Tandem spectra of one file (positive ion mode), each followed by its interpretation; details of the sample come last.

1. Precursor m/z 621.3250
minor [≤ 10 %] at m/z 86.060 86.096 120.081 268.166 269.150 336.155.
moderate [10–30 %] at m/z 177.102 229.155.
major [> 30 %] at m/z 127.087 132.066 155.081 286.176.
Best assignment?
Low-mass fragments fit 155.081 C7H11N2O2+, 132.066 C5H10NO3+, 127.087 C6H11N2O+, 120.081 C8H10N+, 86.096 C5H12N+. No formula scored well. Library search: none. Retention 2.4 min.

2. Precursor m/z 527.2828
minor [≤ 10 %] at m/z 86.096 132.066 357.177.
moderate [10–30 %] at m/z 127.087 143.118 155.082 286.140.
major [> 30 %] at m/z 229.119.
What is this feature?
Tentatively CC(C)CC(NC(=O)CN)C(=O)NC(C)C(=O)NCC(=O)N1CCCC1C(=O)N1C(O)CCC1C(=O)O or a related isomer (C23H38N6O8, [M+H]+). Class: Polypeptides. (p = 0.50). Retention 2.4 min.
Candidates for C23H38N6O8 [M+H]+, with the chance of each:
- CC(C)CC(NC(=O)CN)C(=O)NC(C)C(=O)NCC(=O)N1CCCC1C(=O)N1C(O)CCC1C(=O)O 9%
- CC(C)CC(NC(=O)CN)C(=O)NC(C)C(=O)NCC(=O)N1CCCC1C(=O)N1CC(O)CC1C(=O)O (in silico) 5%
- something else 86%
Peaks:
- 86.096 C5H12N+
- 127.087 C6H11N2O+
- 132.066 C5H10NO3+
- 143.118 C7H15N2O+
- 155.082 C7H11N2O2+
- 229.119 C10H17N2O4+
- 286.140 C12H20N3O5+
- 357.177 C15H25N4O6+

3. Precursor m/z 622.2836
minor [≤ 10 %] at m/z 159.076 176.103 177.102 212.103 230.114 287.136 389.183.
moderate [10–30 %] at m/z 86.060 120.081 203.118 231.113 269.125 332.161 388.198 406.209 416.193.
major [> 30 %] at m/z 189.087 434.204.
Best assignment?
Low-mass fragments fit 159.076 C6H11N2O3+, 120.081 C8H10N+, 86.060 C4H8NO+. No formula scored well. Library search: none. Retention 2.6 min.

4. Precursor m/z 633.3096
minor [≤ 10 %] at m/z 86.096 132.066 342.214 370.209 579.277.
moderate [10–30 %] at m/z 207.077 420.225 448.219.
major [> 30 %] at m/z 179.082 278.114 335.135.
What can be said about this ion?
Ion formula probably C26H45N6O12+. This scan alone may not settle the call. (p = 0.69). Retention 2.6 min.
Peaks:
- 86.096 C5H12N+
- 132.066 C5H10NO3+
- 179.082 C9H11N2O2+
- 207.077 C10H11N2O3+
- 278.114 C13H16N3O4+
- 370.209 C16H28N5O5+
- 448.219 C20H34NO10+
- 579.277 C26H39N6O9+ loss of 3 H2O

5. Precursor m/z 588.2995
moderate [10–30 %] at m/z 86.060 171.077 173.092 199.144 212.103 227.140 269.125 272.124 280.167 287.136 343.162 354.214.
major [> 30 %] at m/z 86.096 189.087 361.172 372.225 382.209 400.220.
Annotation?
Likely formula C24H41N7O10 ([M+H]+, ion C24H42N7O10+). (p = 0.89). Retention 2.4 min.
Peaks:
- 86.060 C4H8NO+
- 86.096 C5H12N+
- 171.077 C7H11N2O3+
- 173.092 C7H13N2O3+
- 189.087 C7H13N2O4+
- 199.144 C10H19N2O2+
- 212.103 C9H14N3O3+
- 227.140 C11H19N2O3+
- 269.125 C11H17N4O4+
- 272.124 C11H18N3O5+
- 280.167 C14H22N3O3+
- 287.136 C11H19N4O5+
- 343.162 C14H23N4O6+
- 354.214 C16H28N5O4+
- 361.172 C14H25N4O7+
- 372.225 C16H30N5O5+
- 382.209 C17H28N5O5+
- 400.220 C17H30N5O6+

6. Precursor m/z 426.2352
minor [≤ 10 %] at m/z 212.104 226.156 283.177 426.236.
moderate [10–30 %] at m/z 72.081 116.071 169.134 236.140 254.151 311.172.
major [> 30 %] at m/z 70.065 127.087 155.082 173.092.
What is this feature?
Likely CC(C)C(NC(=O)C1CCCN1C(=O)CN)C(=O)NCC(=O)N1CCCC1C(=O)O or a close isomer (C19H31N5O6, [M+H]+). (p = 0.74). Retention 2.3 min.
Candidates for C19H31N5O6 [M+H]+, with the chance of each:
- CC(C)C(NC(=O)C1CCCN1C(=O)CN)C(=O)NCC(=O)N1CCCC1C(=O)O 74%
- something else 26%
Peaks:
- 70.065 C4H8N+
- 72.081 C4H10N+
- 116.071 C5H10NO2+
- 127.087 C6H11N2O+
- 155.082 C7H11N2O2+
- 169.134 C9H17N2O+
- 173.092 C7H13N2O3+
- 212.104 C9H14N3O3+
- 226.156 C11H20N3O2+
- 236.140 C12H18N3O2+
- 254.151 C12H20N3O3+
- 283.177 C13H23N4O3+
- 311.172 C14H23N4O4+
- 426.236 precursor

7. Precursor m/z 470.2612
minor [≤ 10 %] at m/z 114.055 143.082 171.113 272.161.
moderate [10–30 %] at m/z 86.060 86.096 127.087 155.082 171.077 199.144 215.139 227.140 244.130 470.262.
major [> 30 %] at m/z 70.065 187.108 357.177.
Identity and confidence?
Likely formula C21H35N5O7 ([M+H]+, ion C21H36N5O7+). (p = 0.80). Retention 2.3 min.
Peaks:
- 70.065 C4H8N+
- 86.060 C4H8NO+
- 86.096 C5H12N+
- 114.055 C5H8NO2+
- 127.087 C6H11N2O+
- 143.082 C6H11N2O2+
- 155.082 C7H11N2O2+
- 171.077 C7H11N2O3+
- 171.113 C8H15N2O2+
- 187.108 C8H15N2O3+
- 199.144 C10H19N2O2+
- 215.139 C10H19N2O3+
- 227.140 C11H19N2O3+
- 244.130 C10H18N3O4+
- 272.161 C12H22N3O4+
- 357.177 C15H25N4O6+
- 470.262 precursor

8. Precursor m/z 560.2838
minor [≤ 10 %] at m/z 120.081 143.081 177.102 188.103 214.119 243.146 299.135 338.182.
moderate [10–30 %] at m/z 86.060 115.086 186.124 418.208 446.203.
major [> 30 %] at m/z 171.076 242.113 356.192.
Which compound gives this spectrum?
Low-mass fragments fit 171.076 C7H11N2O3+, 143.081 C6H11N2O2+, 120.081 C8H10N+, 115.086 C5H11N2O+, 86.060 C4H8NO+. No formula scored well. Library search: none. Retention 2.7 min.

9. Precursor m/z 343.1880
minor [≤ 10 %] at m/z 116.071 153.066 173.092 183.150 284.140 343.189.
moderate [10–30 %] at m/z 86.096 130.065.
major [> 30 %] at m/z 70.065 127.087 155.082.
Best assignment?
Tentatively NC(N)=NCCCC1NC(=O)C(Cc2c[nH]c3ccccc23)NC1=O or a related isomer (C17H22N6O2, [M+H]+). (p = 0.51). Retention 2.3 min.
Candidates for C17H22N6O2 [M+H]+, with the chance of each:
- NC(N)=NCCCC1NC(=O)C(Cc2c[nH]c3ccccc23)NC1=O 31%
- something else 69%
Peaks:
- 70.065 C4H8N+
- 86.096 C5H12N+
- 116.071 C5H10NO2+
- 127.087 C6H11N2O+
- 130.065 C9H8N+
- 153.066 C7H9N2O2+
- 155.082 C7H11N2O2+
- 183.150 C10H19N2O+
- 284.140 C16H18N3O2+ loss of CH5N3
- 343.189 precursor

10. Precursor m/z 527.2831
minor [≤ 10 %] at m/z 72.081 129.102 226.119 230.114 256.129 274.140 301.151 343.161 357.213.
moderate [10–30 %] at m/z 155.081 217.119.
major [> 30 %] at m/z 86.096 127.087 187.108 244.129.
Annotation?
Ion formula probably C23H39N6O8+. (p = 0.63). Retention 2.5 min.
Peaks:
- 72.081 C4H10N+
- 86.096 C5H12N+
- 127.087 C6H11N2O+
- 129.102 C6H13N2O+
- 155.081 C7H11N2O2+
- 187.108 C8H15N2O3+
- 217.119 C9H17N2O4+
- 226.119 C10H16N3O3+
- 230.114 C9H16N3O4+
- 244.129 C10H18N3O4+
- 256.129 C11H18N3O4+
- 274.140 C11H20N3O5+
- 301.151 C12H21N4O5+
- 343.161 C14H23N4O6+
- 357.213 C16H29N4O5+

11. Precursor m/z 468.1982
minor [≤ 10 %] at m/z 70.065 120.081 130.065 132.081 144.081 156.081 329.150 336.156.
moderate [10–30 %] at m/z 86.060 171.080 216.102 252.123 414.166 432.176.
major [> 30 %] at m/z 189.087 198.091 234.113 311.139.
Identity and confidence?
Likely formula C21H29N3O9 ([M+H]+, ion C21H30N3O9+). (p = 0.78). Retention 2.2 min.
Peaks:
- 70.065 C4H8N+
- 86.060 C4H8NO+
- 120.081 C8H10N+
- 130.065 C9H8N+
- 132.081 C9H10N+
- 144.081 C10H10N+
- 156.081 C11H10N+
- 171.080 C12H11O+
- 189.087 C7H13N2O4+
- 198.091 C13H12NO+
- 216.102 C13H14NO2+
- 234.113 C13H16NO3+
- 252.123 C13H18NO4+
- 311.139 C18H19N2O3+
- 329.150 C18H21N2O4+
- 336.156 C16H22N3O5+
- 414.166 C21H24N3O6+ loss of 3 H2O
- 432.176 C21H26N3O7+ loss of 2 H2O

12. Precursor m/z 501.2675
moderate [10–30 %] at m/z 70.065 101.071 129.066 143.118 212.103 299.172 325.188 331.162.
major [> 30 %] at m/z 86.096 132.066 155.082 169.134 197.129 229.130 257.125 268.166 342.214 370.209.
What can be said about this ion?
Likely formula C21H36N6O8 ([M+H]+, ion C21H37N6O8+). (p = 0.81). Retention 2.5 min.
Peaks:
- 70.065 C4H8N+
- 86.096 C5H12N+
- 101.071 C4H9N2O+
- 129.066 C5H9N2O2+
- 132.066 C5H10NO3+
- 143.118 C7H15N2O+
- 155.082 C7H11N2O2+
- 169.134 C9H17N2O+
- 197.129 C10H17N2O2+
- 212.103 C9H14N3O3+
- 229.130 C9H17N4O3+
- 257.125 C10H17N4O4+
- 268.166 C13H22N3O3+
- 299.172 C13H23N4O4+
- 325.188 C15H25N4O4+
- 331.162 C13H23N4O6+
- 342.214 C15H28N5O4+
- 370.209 C16H28N5O5+

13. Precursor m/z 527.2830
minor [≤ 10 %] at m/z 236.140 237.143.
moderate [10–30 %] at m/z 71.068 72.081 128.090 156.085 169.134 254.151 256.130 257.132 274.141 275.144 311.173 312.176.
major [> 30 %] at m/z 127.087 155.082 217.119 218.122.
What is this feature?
Likely formula C23H38N6O8 ([M+H]+, ion C23H39N6O8+). (p = 0.84). Retention 2.3 min.
Candidates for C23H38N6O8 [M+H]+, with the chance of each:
- CC(C)C(NC(=O)C1CCCN1C(=O)CN)C(=O)NCC(=O)N1CCCC1C(=O)NC(C(=O)O)C(C)O (in silico) 11%
- something else 89%
Peaks:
- 72.081 C4H10N+
- 127.087 C6H11N2O+
- 155.082 C7H11N2O2+
- 169.134 C9H17N2O+
- 236.140 C12H18N3O2+
- 254.151 C12H20N3O3+
- 256.130 C11H18N3O4+
- 311.173 C16H25NO5+•

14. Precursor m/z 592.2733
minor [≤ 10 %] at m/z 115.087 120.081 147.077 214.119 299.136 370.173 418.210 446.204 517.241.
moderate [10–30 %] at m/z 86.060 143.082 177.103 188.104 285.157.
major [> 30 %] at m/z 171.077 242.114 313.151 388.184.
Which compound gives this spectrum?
Likely formula C26H37N7O9 ([M+H]+, ion C26H38N7O9+). (p = 0.82). Retention 2.5 min.
Candidates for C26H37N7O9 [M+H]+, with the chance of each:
- CC(NC(=O)CNC(=O)C1CC(O)CN1C(=O)C(Cc1ccccc1)NC(=O)CN)C(=O)NC(C)C(=O)NCC(=O)O (in silico) 15%
- something else 85%
Peaks:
- 86.060 C4H8NO+
- 115.087 C5H11N2O+
- 120.081 C8H10N+
- 143.082 C6H11N2O2+
- 147.077 C5H11N2O3+
- 171.077 C7H11N2O3+
- 177.103 C10H13N2O+
- 188.104 C7H14N3O3+
- 214.119 C9H16N3O3+
- 285.157 C12H21N4O4+
- 299.136 C12H19N4O5+
- 313.151 C13H21N4O5+
- 370.173 C15H24N5O6+
- 388.184 C15H26N5O7+
- 418.210 C20H28N5O5+
- 446.204 C21H28N5O6+
- 517.241 C24H33N6O7+ loss of C2H5NO2

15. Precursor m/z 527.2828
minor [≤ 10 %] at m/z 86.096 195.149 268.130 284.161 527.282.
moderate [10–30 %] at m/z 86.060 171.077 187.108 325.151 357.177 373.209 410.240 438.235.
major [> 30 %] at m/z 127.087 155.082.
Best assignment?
Likely formula C23H38N6O8 ([M+H]+, ion C23H39N6O8+). (p = 0.89). Retention 2.6 min.
Peaks:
- 86.060 C4H8NO+
- 86.096 C5H12N+
- 127.087 C6H11N2O+
- 155.082 C7H11N2O2+
- 171.077 C7H11N2O3+
- 187.108 C8H15N2O3+
- 195.149 C11H19N2O+
- 268.130 C12H18N3O4+
- 284.161 C13H22N3O4+
- 325.151 C14H21N4O5+
- 357.177 C15H25N4O6+
- 373.209 C16H29N4O6+
- 410.240 C19H32N5O5+
- 438.235 C20H32N5O6+ loss of C3H7NO2
- 527.282 precursor

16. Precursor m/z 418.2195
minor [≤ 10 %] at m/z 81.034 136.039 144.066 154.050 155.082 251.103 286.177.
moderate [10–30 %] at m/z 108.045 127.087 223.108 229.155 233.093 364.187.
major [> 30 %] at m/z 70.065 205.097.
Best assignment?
Ion formula probably C19H28N7O4+. This ion alone may not settle the call. (p = 0.52). Retention 2.5 min.
Peaks:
- 70.065 C4H8N+
- 81.034 C5H5O+
- 108.045 C6H6NO+
- 127.087 C6H11N2O+
- 136.039 C7H6NO2+
- 144.066 C6H10NO3+
- 154.050 C7H8NO3+
- 155.082 C7H11N2O2+
- 205.097 C11H13N2O2+
- 223.108 C11H15N2O3+
- 229.155 C11H21N2O3+
- 233.093 C12H13N2O3+
- 251.103 C12H15N2O4+
- 364.187 C19H22N7O+ loss of 3 H2O

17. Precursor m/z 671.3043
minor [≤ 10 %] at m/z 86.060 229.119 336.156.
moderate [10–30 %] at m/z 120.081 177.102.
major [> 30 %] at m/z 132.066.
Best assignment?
Likely formula C16H21N3O5 ([2M+H]+, ion C32H43N6O10+). This ion alone may not settle the call. (p = 0.90). Retention 2.4 min.
Peaks:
- 86.060 C4H8NO+
- 120.081 C8H10N+
- 132.066 C5H10NO3+
- 177.102 C10H13N2O+
- 229.119 C10H17N2O4+
- 336.156 C16H22N3O5+

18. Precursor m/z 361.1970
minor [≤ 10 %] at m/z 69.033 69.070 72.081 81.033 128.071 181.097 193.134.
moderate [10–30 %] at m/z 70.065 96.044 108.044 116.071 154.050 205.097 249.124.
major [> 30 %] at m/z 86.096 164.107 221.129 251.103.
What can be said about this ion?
Likely formula C17H24N6O3 ([M+H]+, ion C17H25N6O3+). This scan alone may not settle the call. (p = 0.73). Retention 2.4 min.
Candidates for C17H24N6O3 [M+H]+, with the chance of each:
- tryptophylarginine, NC(N)=NCCCC(NC(=O)C(N)Cc1c[nH]c2ccccc12)C(=O)O 40%
- N=C(N)NCCCC(N)C(=O)NC(Cc1c[nH]c2ccccc12)C(=O)O 7%
- something else 53%
Peaks:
- 69.033 C4H5O+
- 69.070 C5H9+
- 70.065 C4H8N+
- 72.081 C4H10N+
- 81.033 C5H5O+
- 86.096 C5H12N+
- 96.044 C5H6NO+
- 108.044 C6H6NO+
- 116.071 C5H10NO2+
- 128.071 C6H10NO2+
- 154.050 C7H8NO3+
- 164.107 C10H14NO+
- 181.097 C9H13N2O2+
- 193.134 C11H17N2O+
- 205.097 C11H13N2O2+
- 221.129 C12H17N2O2+
- 249.124 C13H17N2O3+

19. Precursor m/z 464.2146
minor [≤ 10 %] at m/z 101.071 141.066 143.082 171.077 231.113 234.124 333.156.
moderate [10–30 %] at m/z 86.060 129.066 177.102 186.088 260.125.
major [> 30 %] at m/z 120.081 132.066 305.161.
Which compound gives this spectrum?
Likely formula C21H29N5O7 ([M+H]+, ion C21H30N5O7+). (p = 0.81). Retention 2.6 min.
Candidates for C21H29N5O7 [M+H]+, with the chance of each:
- NCC(=O)NCC(=O)NC(Cc1ccccc1)C(=O)NCC(=O)NCOC(C(=O)O)C1CC1 6%
- NCC(=O)NCC(=O)NC(Cc1ccccc1)C(=O)NCC(=O)NCOC1(C(=O)O)CCC1 5%
- NCC(=O)NCC(=O)NC(Cc1ccccc1)C(=O)NCC(=O)NCOC1CC(C(=O)O)C1 3%
- something else 86%
Peaks:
- 86.060 C4H8NO+
- 101.071 C4H9N2O+
- 120.081 C8H10N+
- 129.066 C5H9N2O2+
- 132.066 C5H10NO3+
- 141.066 C6H9N2O2+
- 143.082 C6H11N2O2+
- 171.077 C7H11N2O3+
- 177.102 C10H13N2O+
- 186.088 C7H12N3O3+
- 231.113 C13H15N2O2+
- 234.124 C12H16N3O2+
- 260.125 C10H18N3O5+
- 305.161 C15H21N4O3+
- 333.156 C16H21N4O4+

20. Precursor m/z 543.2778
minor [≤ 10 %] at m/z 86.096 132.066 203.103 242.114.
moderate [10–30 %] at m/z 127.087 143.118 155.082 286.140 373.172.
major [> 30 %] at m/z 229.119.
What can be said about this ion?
Ion formula probably C23H39N6O9+. This ion alone may not settle the call. (p = 0.79). Retention 2.2 min.
Peaks:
- 86.096 C5H12N+
- 127.087 C6H11N2O+
- 132.066 C5H10NO3+
- 143.118 C7H15N2O+
- 155.082 C7H11N2O2+
- 203.103 C8H15N2O4+
- 229.119 C10H17N2O4+
- 242.114 C10H16N3O4+
- 286.140 C12H20N3O5+
- 373.172 C15H25N4O7+

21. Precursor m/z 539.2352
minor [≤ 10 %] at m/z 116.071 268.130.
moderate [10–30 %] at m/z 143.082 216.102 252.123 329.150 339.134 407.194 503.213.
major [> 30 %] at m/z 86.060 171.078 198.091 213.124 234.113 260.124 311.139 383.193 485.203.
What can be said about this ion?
Losses from the precursor: 2 H2O to 503.213, 3 H2O to 485.203, C5H8O4 to 407.194. Low-mass fragments fit 116.071 C5H10NO2+, 86.060 C4H8NO+. Ranked ion formulas (unconfirmed): C24H35N4O10+ (score 0.44, explains 87%). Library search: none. Retention 2.6 min.

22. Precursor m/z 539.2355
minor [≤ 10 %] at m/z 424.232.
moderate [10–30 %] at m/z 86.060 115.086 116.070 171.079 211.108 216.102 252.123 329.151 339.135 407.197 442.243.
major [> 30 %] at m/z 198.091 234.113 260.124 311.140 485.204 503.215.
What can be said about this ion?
Losses from the precursor: 2 H2O to 503.215, 3 H2O to 485.204. Low-mass fragments fit 116.070 C5H10NO2+, 115.086 C5H11N2O+, 86.060 C4H8NO+. Ranked ion formulas (unconfirmed): C24H35N4O10+ (score 0.35, explains 92%). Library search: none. Retention 2.6 min.

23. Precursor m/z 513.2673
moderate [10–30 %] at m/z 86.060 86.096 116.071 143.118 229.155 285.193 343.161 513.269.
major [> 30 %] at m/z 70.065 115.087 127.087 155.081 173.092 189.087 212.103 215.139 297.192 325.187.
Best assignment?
Likely formula C22H36N6O8 ([M+H]+, ion C22H37N6O8+). This scan alone may not settle the call. (p = 0.73). Retention 2.3 min.
Candidates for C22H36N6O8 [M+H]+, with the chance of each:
- CC(C)C(NC(=O)C1CCCN1C(=O)CN)C(=O)NCC(=O)N1CCCC1C(=O)NC(CO)C(=O)O 11%
- CC(NC(=O)C1CC(O)CN1C(=O)CNC(=O)C(NC(=O)C1CCCN1C(=O)CN)C(C)C)C(=O)O (in silico) 7%
- something else 82%
Peaks:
- 70.065 C4H8N+
- 86.060 C4H8NO+
- 86.096 C5H12N+
- 115.087 C5H11N2O+
- 116.071 C5H10NO2+
- 127.087 C6H11N2O+
- 143.118 C7H15N2O+
- 155.081 C7H11N2O2+
- 173.092 C7H13N2O3+
- 189.087 C7H13N2O4+
- 212.103 C9H14N3O3+
- 215.139 C10H19N2O3+
- 229.155 C11H21N2O3+
- 285.193 C13H25N4O3+
- 297.192 C14H25N4O3+
- 343.161 C14H23N4O6+
- 513.269 precursor

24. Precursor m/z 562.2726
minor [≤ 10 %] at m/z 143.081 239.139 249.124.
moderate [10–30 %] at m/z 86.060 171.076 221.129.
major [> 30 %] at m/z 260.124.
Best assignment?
Ion formula C23H40N5O11+; adduct and structure open. Class: Carboxylic acids and derivatives. This scan alone may not settle the call. (p = 0.98). Retention 2.4 min.
Peaks:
- 86.060 C4H8NO+
- 143.081 C6H11N2O2+
- 171.076 C7H11N2O3+
- 221.129 C12H17N2O2+
- 239.139 C12H19N2O3+
- 249.124 C13H17N2O3+
- 260.124 C10H18N3O5+

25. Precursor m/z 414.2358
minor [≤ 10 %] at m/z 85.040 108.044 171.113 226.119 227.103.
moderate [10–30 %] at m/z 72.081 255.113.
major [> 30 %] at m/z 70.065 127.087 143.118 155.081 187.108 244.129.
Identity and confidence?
Tentatively CC(N)C(=O)NC(C(=O)NCC(=O)N1CCCC1C(=O)NC(C)C(=O)O)C(C)C or a related isomer (C18H31N5O6, [M+H]+). Class: Polypeptides. (p = 0.51). Retention 2.4 min.
Candidates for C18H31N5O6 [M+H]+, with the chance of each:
- CC(N)C(=O)NC(C(=O)NCC(=O)N1CCCC1C(=O)NC(C)C(=O)O)C(C)C 39%
- CC(NC(=O)C1CCCN1C(=O)CNC(=O)C(C)NC(=O)C(N)C(C)C)C(=O)O (in silico) 3%
- something else 58%
Peaks:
- 70.065 C4H8N+
- 72.081 C4H10N+
- 85.040 C3H5N2O+
- 108.044 C6H6NO+
- 127.087 C6H11N2O+
- 143.118 C7H15N2O+
- 155.081 C7H11N2O2+
- 171.113 C8H15N2O2+
- 187.108 C8H15N2O3+
- 226.119 C10H16N3O3+
- 227.103 C10H15N2O4+
- 244.129 C10H18N3O4+
- 255.113 C15H15N2O2+

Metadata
Organism: Burkholderia
Mass spectrometer: Orbitrap ID-X
Preparation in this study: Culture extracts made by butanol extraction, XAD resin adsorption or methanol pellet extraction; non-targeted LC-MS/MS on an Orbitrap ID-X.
This injection: extract: butanol; medium: 2S4G; method: Orbitrap ID-X LC-MS/MS
Title: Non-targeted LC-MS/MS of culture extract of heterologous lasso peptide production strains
